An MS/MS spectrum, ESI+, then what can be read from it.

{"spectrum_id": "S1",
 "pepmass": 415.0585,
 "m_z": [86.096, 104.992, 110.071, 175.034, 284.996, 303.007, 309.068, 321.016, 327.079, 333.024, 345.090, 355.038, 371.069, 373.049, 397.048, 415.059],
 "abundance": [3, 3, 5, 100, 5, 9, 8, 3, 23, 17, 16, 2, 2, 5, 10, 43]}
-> Precursor loses H2O to 397.048.
